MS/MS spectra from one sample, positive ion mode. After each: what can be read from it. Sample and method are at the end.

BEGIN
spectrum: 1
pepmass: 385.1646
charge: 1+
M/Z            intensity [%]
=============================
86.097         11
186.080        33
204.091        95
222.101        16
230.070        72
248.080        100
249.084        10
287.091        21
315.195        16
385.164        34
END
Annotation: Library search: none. No formula scored well. Fragments with one fitting formula: 86.097 C5H12N+. Elutes at 134 s.

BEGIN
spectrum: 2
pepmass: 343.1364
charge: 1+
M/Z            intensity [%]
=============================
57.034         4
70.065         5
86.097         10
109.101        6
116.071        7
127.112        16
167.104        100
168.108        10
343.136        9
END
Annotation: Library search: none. No formula scored well. Mass differences fit C6H8O6 to 167.104. Fragments with one fitting formula: 116.071 C5H10NO2+, 109.101 C8H13+, 86.097 C5H12N+. Elutes at 114 s.

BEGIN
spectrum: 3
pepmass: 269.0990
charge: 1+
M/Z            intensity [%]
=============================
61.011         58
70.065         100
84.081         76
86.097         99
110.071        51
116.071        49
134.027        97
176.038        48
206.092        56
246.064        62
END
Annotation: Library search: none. No formula scored well. Fragments with one fitting formula: 116.071 C5H10NO2+, 84.081 C5H10N+. Elutes at 106 s.

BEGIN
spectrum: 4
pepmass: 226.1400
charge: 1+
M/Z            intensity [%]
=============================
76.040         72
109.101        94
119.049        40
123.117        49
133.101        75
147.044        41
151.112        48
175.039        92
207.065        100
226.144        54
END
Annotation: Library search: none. No formula scored well. Fragments with one fitting formula: 76.040 C2H6NO2+. Elutes at 148 s.

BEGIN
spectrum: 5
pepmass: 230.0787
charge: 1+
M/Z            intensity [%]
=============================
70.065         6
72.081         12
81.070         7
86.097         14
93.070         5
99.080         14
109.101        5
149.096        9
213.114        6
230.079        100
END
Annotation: Best ion formula, uncertain: C11H13NNaO3+. Elutes at 145 s.
Fragment ions: 70.065 C4H8N+ loss of C7H5NaO3; 72.081 C4H10N+ loss of C7H3NaO3; 81.070 C6H9+ loss of C5H4NNaO3; 93.070 C7H9+ loss of C4H4NNaO3; 99.080 C6H11O+ loss of C5H2NNaO2; 109.101 C8H13+ loss of C3NNaO3; 149.096 C10H13O+ loss of CNNaO2; 230.079 precursor

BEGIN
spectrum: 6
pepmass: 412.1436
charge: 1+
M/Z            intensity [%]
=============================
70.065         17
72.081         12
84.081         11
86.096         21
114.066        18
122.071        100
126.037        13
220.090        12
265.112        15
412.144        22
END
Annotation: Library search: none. No formula scored well. Fragments with one fitting formula: 86.096 C5H12N+, 84.081 C5H10N+, 72.081 C4H10N+, 70.065 C4H8N+. Elutes at 144 s.

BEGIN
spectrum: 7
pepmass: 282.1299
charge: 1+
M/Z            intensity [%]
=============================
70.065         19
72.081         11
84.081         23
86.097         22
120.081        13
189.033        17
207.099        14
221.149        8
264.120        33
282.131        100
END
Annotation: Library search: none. Candidate ion formulas, none certain: C12H21NNaO5+ (score 0.08, explains 70%). Mass differences fit H2O to 264.120, C2H5NO2 to 207.099. Fragments with one fitting formula: 120.081 C8H10N+, 86.097 C5H12N+, 84.081 C5H10N+, 72.081 C4H10N+, 70.065 C4H8N+. Elutes at 104 s.

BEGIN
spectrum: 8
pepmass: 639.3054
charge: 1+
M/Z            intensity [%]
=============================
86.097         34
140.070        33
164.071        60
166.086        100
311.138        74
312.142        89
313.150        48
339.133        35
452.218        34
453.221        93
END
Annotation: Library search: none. No formula scored well. Fragments with one fitting formula: 86.097 C5H12N+. Elutes at 156 s.

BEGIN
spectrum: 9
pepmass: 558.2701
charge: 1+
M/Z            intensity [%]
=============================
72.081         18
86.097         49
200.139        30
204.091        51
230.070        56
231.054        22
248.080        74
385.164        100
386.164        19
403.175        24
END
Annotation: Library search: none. No formula scored well. Fragments with one fitting formula: 86.097 C5H12N+, 72.081 C4H10N+. Elutes at 134 s.

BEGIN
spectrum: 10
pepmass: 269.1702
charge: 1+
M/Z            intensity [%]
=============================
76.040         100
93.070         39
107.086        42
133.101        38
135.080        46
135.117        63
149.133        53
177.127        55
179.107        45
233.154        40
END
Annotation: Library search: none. No formula scored well. Fragments with one fitting formula: 149.133 C11H17+, 93.070 C7H9+, 76.040 C2H6NO2+. Elutes at 148 s.

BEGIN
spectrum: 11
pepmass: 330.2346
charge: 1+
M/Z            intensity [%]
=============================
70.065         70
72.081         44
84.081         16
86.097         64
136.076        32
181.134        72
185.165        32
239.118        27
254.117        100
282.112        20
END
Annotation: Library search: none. No formula scored well. Fragments with one fitting formula: 86.097 C5H12N+, 84.081 C5H10N+, 72.081 C4H10N+, 70.065 C4H8N+. Elutes at 116 s.

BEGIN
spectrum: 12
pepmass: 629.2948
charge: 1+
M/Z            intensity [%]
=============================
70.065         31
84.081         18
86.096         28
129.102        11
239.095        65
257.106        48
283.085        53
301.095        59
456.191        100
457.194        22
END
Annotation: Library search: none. No formula scored well. Fragments with one fitting formula: 86.096 C5H12N+, 84.081 C5H10N+, 70.065 C4H8N+. Elutes at 133 s.

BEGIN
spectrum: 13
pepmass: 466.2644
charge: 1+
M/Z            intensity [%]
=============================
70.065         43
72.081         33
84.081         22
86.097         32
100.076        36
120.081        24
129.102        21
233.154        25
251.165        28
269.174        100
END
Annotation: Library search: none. No formula scored well. Fragments with one fitting formula: 120.081 C8H10N+, 86.097 C5H12N+, 84.081 C5H10N+, 72.081 C4H10N+, 70.065 C4H8N+. Elutes at 101 s.

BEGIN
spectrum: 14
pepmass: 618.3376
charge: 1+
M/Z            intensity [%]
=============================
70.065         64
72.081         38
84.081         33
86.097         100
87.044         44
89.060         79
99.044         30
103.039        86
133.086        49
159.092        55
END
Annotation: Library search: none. No formula scored well. Fragments with one fitting formula: 159.092 C10H11N2+, 103.039 C4H7O3+, 99.044 C5H7O2+, 89.060 C4H9O2+, 87.044 C4H7O2+, 86.097 C5H12N+, 84.081 C5H10N+, 72.081 C4H10N+, 70.065 C4H8N+. Elutes at 149 s.

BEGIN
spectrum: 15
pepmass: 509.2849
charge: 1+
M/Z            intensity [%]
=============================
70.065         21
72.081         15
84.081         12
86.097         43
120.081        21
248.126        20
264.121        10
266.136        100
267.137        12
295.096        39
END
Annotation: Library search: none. No formula scored well. Fragments with one fitting formula: 120.081 C8H10N+, 86.097 C5H12N+, 84.081 C5H10N+, 72.081 C4H10N+, 70.065 C4H8N+. Elutes at 146 s.

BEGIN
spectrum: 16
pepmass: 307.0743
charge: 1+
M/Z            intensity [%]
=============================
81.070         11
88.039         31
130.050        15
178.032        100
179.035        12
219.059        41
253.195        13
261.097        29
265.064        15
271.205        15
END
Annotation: C14H15N2O4S+; most likely C14H14N2O4S as [M+H]+. No structure assigned. Elutes at 143 s.
Fragment ions: 81.070 C6H9+; 88.039 C3H6NO2+; 130.050 C5H8NO3+ loss of C9H7NOS; 178.032 C9H8NOS+ loss of C5H7NO3; 219.059 C11H11N2OS+ loss of C3H4O3; 265.064 C12H13N2O3S+ loss of C2H2O

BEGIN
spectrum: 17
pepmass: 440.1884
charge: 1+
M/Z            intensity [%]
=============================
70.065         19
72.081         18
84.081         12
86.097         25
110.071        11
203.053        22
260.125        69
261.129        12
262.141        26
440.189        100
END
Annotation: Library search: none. No formula scored well. Mass differences fit C6H12O6 to 260.125. Fragments with one fitting formula: 86.097 C5H12N+, 84.081 C5H10N+, 72.081 C4H10N+, 70.065 C4H8N+. Elutes at 138 s.

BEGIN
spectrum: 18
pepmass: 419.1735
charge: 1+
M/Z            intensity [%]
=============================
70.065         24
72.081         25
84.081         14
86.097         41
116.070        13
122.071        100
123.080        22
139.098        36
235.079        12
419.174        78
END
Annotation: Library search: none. Candidate ion formulas, none certain: C20H27N4O4S+ (score 0.20, explains 96%). Fragments with one fitting formula: 116.070 C5H10NO2+, 86.097 C5H12N+, 84.081 C5H10N+, 72.081 C4H10N+, 70.065 C4H8N+. Elutes at 131 s.

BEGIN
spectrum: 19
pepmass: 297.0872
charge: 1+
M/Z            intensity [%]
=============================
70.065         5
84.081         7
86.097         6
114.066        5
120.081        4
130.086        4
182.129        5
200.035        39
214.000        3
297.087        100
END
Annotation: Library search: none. No formula scored well. Fragments with one fitting formula: 86.097 C5H12N+, 84.081 C5H10N+, 70.065 C4H8N+. Elutes at 117 s.

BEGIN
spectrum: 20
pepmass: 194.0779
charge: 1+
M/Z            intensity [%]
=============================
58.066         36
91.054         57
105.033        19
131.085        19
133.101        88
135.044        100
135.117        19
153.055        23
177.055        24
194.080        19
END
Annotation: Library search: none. No formula scored well. Fragments with one fitting formula: 133.101 C10H13+, 58.066 C3H8N+. Elutes at 125 s.

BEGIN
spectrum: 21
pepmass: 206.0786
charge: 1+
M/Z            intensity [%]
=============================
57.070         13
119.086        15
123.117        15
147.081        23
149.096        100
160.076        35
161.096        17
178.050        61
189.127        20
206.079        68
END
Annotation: Ion formula C9H13NNaO3+; adduct and structure open. This ion alone may not settle the call. Some main peaks are unassigned, so the spectrum may be mixed. Elutes at 124 s.

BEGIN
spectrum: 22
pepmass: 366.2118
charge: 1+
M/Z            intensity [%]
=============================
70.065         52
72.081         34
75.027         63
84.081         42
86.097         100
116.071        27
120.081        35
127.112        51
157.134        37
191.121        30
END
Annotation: Best ion formula, uncertain: C17H28N5O4+. The call may need more than this one scan. Elutes at 113 s.
Fragment ions: 70.065 C4H8N+; 72.081 C4H10N+; 84.081 C5H10N+; 86.097 C5H12N+; 116.071 C5H10NO2+; 120.081 C8H10N+; 127.112 C8H15O+; 157.134 C8H17N2O+

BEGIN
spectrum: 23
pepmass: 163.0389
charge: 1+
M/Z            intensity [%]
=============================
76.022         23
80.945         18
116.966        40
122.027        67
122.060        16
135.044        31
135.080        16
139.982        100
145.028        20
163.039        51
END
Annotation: Ion formula C9H7O3+; adduct and structure open. Some main peaks are unassigned, so the spectrum may be mixed. Elutes at 106 s.

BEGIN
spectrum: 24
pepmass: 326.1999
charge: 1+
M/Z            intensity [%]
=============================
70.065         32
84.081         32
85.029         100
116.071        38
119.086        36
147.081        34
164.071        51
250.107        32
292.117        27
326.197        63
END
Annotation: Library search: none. No formula scored well. Fragments with one fitting formula: 119.086 C9H11+, 116.071 C5H10NO2+, 85.029 C4H5O2+, 84.081 C5H10N+, 70.065 C4H8N+. Elutes at 113 s.

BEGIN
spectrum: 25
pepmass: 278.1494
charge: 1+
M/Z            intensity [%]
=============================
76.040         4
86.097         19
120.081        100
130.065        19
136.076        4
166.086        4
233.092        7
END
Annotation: Best ion formula, uncertain: C14H20N3O3+. Elutes at 132 s.
Fragment ions: 76.040 C2H6NO2+; 86.097 C5H12N+ loss of C9H8N2O3; 120.081 C8H10N+ loss of C6H10N2O3; 130.065 C9H8N+ loss of C5H12N2O3; 136.076 C8H10NO+ loss of C6H10N2O2; 166.086 C9H12NO2+ loss of C5H8N2O; 233.092 C12H13N2O3+ loss of C2H7N

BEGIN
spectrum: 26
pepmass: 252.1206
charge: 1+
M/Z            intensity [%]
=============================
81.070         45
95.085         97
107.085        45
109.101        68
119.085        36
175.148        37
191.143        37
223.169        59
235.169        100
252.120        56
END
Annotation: C11H19NNaO4+; most likely C11H19NO4 as [M+Na]+. No structure assigned. Likely class: Carboxylic acids and derivatives. This ion alone may not settle the call. Elutes at 127 s.
Fragment ions: 81.070 C6H9+ loss of C5H10NNaO4; 95.085 C7H11+ loss of C4H8NNaO4; 107.085 C8H11+ loss of C3H8NNaO4; 109.101 C8H13+ loss of C3H6NNaO4; 119.085 C9H11+ loss of C2H8NNaO4; 252.120 precursor

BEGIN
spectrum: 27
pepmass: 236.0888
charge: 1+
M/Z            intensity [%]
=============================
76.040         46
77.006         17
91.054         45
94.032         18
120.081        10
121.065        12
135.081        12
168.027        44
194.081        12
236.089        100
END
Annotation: Best ion formula, uncertain: C10H15NNaO4+. Elutes at 112 s.
Fragment ions: 76.040 C2H6NO2+ loss of C8H9NaO2; 91.054 C7H7+ loss of C3H8NNaO4; 120.081 C8H10N+ loss of C2H5NaO4; 121.065 C8H9O+ loss of C2H6NNaO3; 135.081 C9H11O+ loss of CH4NNaO3; 168.027 C5H7NNaO4+ loss of C5H8; 194.081 C10H12NO3+ loss of H3NaO; 236.089 precursor

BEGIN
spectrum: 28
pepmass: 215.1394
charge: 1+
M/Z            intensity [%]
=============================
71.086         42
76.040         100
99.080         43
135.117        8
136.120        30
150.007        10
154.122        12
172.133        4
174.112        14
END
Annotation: Best ion formula, uncertain: C10H19N2O3+. Likely class: Carboxylic acids and derivatives. Elutes at 132 s.
Fragment ions: 71.086 C5H11+ loss of C5H8N2O3; 76.040 C2H6NO2+ loss of C8H13NO; 99.080 C6H11O+ loss of C4H8N2O2; 154.122 C9H16NO+ loss of CH3NO2; 172.133 C9H18NO2+ loss of HNCO; 174.112 C8H16NO3+ loss of C2H3N

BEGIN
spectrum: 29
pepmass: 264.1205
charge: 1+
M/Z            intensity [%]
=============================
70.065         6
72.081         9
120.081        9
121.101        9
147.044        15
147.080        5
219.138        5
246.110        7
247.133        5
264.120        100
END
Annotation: Best ion formula, uncertain: C12H19NNaO4+. This ion alone may not settle the call. Elutes at 143 s.
Fragment ions: 70.065 C4H8N+ loss of C8H11NaO4; 72.081 C4H10N+ loss of C8H9NaO4; 120.081 C8H10N+ loss of C4H9NaO4; 121.101 C9H13+ loss of C3H6NNaO4; 147.044 C9H7O2+ loss of C3H12NNaO2; 147.080 C10H11O+ loss of C2H8NNaO3; 246.110 C12H17NNaO3+ loss of H2O; 264.120 precursor

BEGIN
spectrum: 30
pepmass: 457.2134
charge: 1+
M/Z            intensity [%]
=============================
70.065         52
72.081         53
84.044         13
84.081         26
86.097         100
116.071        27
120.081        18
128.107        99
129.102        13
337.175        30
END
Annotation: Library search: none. Candidate ion formulas, none certain: C16H33N4O11+ (score 0.13, explains 87%). Fragments with one fitting formula: 120.081 C8H10N+, 116.071 C5H10NO2+, 86.097 C5H12N+, 84.081 C5H10N+, 84.044 C4H6NO+, 72.081 C4H10N+, 70.065 C4H8N+. Elutes at 123 s.

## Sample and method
Species: Mus musculus
Acquired on: Q Exactive
Preparation in this study: C18 reversed-phase UHPLC with Thermo Q Exactive, positive polarity LC-MS/MS.
Study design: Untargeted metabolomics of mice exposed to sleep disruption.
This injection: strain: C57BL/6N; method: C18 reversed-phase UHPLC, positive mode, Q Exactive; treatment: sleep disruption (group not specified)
Data set: ONR MouseStudy
